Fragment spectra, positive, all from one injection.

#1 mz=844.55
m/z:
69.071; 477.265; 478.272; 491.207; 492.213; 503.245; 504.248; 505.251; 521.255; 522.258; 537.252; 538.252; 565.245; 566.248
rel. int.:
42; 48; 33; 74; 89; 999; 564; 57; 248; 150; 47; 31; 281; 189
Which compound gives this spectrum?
Ion formula probably C53H71N4O5+. Class: Tetrapyrroles and derivatives. What was isolated is the M+1 isotope of that ion. Estimated probability 0.74. Retention 10.7 min.

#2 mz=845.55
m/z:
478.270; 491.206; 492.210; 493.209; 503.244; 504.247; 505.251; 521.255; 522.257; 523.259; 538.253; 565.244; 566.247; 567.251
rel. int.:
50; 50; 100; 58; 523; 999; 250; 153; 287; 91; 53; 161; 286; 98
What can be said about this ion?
Ion formula probably C53H71N4O5+. What was isolated is the M+2 isotope of that ion. Retention 10.8 min.

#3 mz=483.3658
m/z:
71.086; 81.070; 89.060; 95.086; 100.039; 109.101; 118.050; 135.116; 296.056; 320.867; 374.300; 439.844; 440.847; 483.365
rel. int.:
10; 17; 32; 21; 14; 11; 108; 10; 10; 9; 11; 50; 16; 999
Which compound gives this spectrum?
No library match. Formula: undetermined. Small ions: 118.050 C4H8NO3+, 95.086 C7H11+, 89.060 C4H9O2+. Retention 10.7 min.

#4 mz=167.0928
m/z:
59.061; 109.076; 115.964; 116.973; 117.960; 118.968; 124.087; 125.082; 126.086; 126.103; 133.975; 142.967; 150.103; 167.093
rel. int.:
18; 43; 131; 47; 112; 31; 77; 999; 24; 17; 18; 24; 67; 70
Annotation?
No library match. Formula: undetermined. Small ions: 125.082 C5H9N4+, 124.087 C6H10N3+. Retention 10.7 min.

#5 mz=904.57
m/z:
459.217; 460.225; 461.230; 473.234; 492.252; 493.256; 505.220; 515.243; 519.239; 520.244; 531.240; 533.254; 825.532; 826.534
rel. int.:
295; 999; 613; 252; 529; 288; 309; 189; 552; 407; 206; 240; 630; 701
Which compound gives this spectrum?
Ion formula probably C55H75N4O7+. What was isolated is the M+1 isotope of that ion. Estimated probability 0.65. Retention 10.6 min.

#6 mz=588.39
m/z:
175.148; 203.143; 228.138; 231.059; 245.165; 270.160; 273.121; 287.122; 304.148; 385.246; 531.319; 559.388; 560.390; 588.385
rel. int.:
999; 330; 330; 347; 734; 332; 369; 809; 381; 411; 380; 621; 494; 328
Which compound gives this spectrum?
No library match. Formula: undetermined. Retention 10.8 min.

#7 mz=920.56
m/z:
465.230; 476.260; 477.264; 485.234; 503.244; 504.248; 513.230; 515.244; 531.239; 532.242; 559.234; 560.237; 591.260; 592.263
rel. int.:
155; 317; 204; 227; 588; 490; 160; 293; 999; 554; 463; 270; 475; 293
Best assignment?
Ion C55H75N4O8+, likely [M+H]+ of C55H74N4O8; structure open. What was isolated is the M+1 isotope of that ion. Estimated probability 0.72. Retention 10.7 min.

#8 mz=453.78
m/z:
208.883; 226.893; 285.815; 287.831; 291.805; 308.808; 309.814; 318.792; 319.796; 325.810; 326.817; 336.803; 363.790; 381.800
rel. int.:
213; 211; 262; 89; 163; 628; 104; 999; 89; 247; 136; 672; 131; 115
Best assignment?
Reads as inorganic or metal-containing ion. Estimated probability 0.80. Retention 10.8 min.

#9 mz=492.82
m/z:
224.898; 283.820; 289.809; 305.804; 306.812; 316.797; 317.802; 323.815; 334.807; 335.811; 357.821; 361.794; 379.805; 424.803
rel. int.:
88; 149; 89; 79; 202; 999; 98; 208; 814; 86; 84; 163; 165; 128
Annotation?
Reads as inorganic or metal-containing ion. Estimated probability 0.80. Retention 10.7 min.

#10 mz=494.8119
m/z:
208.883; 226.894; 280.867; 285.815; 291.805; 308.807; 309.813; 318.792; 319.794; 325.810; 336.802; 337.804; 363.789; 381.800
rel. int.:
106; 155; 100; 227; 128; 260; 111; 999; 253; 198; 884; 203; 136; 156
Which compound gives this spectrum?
Reads as inorganic or metal-containing ion. Estimated probability 0.80. Retention 10.9 min.

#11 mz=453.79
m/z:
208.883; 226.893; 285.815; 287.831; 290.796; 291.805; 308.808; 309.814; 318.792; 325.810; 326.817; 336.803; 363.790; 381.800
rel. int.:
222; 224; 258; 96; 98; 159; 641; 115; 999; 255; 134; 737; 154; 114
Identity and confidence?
Reads as inorganic or metal-containing ion. Estimated probability 0.80. Retention 10.5 min.

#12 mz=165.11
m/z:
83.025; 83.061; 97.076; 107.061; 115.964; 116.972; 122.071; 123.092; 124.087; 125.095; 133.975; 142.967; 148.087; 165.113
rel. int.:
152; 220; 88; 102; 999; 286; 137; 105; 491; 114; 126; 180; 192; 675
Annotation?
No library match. Formula: undetermined. Small ions: 97.076 C5H9N2+, 83.061 C4H7N2+. Retention 10.4 min.

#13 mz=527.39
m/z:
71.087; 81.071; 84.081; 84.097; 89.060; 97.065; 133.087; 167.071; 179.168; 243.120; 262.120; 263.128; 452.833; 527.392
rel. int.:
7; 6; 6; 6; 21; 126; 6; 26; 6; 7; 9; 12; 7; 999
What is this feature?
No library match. Formula: undetermined. Small ions: 89.060 C4H9O2+, 71.087 C5H11+. Retention 10.4 min.

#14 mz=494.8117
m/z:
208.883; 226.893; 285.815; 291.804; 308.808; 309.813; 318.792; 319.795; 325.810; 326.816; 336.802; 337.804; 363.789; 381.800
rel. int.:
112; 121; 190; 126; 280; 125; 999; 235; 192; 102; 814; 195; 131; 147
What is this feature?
Reads as inorganic or metal-containing ion. Estimated probability 0.80. Retention 10.5 min.

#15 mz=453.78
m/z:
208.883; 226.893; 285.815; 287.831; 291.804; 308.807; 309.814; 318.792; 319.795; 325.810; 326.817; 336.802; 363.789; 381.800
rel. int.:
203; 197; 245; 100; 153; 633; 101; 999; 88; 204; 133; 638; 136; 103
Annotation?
Reads as inorganic or metal-containing ion. Estimated probability 0.80. Retention 10.4 min.

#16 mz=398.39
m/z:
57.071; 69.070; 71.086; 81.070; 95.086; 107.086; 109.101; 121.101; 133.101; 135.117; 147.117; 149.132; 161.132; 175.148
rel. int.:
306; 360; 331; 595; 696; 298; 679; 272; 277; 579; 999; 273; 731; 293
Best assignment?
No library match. Formula: undetermined. Small ions: 161.132 C12H17+, 147.117 C11H15+, 95.086 C7H11+. Retention 10.3 min.

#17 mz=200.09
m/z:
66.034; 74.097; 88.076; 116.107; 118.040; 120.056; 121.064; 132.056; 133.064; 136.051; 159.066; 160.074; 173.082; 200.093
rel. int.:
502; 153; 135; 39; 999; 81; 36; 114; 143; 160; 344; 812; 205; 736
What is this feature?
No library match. Formula: undetermined. Small ions: 120.056 C6H6N3+, 88.076 C4H10NO+, 74.097 C4H12N+. Retention 10.5 min.

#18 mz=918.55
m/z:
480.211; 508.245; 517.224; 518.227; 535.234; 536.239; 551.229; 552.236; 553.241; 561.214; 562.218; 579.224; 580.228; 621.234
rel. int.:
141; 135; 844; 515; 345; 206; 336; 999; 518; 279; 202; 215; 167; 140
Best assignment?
Ion formula probably C55H73N4O8+. What was isolated is the M+1 isotope of that ion. Estimated probability 0.72. Retention 10.8 min.

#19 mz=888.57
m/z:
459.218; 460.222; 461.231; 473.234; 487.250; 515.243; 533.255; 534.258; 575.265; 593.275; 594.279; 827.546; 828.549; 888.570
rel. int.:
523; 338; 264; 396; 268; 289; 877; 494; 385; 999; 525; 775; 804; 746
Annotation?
Ion C55H75N4O6+, likely [M+H]+ of C55H74N4O6; structure open. What was isolated is the M+1 isotope of that ion. Estimated probability 0.82. Retention 10.9 min.

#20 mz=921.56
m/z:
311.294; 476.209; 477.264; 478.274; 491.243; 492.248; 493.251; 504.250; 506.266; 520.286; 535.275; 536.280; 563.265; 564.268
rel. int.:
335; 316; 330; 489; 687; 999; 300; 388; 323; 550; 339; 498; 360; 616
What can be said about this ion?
Ion formula probably C55H75N4O8+. What was isolated is the M+2 isotope of that ion. Estimated probability 0.58. Retention 10.4 min.

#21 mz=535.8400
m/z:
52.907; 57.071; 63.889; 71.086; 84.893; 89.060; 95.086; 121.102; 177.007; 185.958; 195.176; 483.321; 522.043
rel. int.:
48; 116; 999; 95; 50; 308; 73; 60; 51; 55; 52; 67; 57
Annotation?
Reads as inorganic or metal-containing ion. This scan alone may not settle the call. Estimated probability 0.76. Retention 10.7 min.

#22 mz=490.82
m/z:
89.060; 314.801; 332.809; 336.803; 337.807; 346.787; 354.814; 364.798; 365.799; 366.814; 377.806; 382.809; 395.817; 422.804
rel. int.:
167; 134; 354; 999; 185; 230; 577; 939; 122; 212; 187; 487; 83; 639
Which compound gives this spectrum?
Reads as inorganic or metal-containing ion. Estimated probability 0.80. Retention 10.5 min.

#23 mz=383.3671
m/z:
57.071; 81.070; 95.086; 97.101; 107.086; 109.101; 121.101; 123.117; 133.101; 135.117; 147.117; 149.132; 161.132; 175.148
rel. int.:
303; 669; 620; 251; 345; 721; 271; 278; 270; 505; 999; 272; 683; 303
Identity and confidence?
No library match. Formula: undetermined. Small ions: 161.132 C12H17+, 147.117 C11H15+, 109.101 C8H13+. Retention 10.9 min.

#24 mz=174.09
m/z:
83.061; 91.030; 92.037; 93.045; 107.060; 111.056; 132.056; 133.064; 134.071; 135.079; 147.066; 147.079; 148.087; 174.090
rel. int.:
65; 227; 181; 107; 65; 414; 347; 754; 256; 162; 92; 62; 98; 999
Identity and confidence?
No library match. Formula: undetermined. Small ions: 134.071 C7H8N3+, 132.056 C7H6N3+, 107.060 C6H7N2+. Retention 10.9 min.

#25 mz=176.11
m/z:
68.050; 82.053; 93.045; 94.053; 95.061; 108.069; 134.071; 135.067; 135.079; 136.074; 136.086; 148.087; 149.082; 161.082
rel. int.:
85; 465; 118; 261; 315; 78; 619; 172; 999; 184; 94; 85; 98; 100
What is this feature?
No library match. Formula: undetermined. Retention 10.4 min.

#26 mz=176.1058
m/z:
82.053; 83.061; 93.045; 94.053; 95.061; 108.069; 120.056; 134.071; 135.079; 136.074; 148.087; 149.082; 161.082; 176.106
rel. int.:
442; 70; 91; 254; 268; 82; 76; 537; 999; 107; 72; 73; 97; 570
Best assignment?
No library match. Formula: undetermined. Small ions: 148.087 C8H10N3+, 134.071 C7H8N3+, 120.056 C6H6N3+. Retention 10.6 min.

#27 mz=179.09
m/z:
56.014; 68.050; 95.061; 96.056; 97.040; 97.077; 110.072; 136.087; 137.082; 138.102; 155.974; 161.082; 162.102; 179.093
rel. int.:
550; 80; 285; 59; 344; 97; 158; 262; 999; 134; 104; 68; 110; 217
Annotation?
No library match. Formula: undetermined. Small ions: 97.040 C4H5N2O+, 95.061 C5H7N2+, 56.014 C2H2NO+. Retention 10.7 min.

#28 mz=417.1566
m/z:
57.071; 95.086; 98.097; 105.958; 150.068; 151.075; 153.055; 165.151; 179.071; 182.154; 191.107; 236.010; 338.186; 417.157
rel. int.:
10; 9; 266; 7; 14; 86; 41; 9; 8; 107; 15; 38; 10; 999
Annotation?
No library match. Formula: undetermined. Small ions: 98.097 C6H12N+. Retention 10.3 min.

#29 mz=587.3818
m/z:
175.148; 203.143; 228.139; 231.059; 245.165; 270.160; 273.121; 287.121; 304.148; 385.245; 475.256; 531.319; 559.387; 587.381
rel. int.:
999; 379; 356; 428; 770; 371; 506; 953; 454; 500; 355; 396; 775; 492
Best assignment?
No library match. Formula: undetermined. Retention 10.8 min.

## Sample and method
Sample origin: Euphorbiaceae
Instrument: Q-Exactive Plus
Preparation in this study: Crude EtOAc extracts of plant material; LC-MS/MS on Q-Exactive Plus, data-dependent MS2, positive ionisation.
Material: plant crude extract
Method: Q-Exactive Plus, ddMS2, positive mode
Extract: ethyl acetate
Setting: New Caledonia
Data set: New Caledonian Euphorbiaceae part2
MassIVE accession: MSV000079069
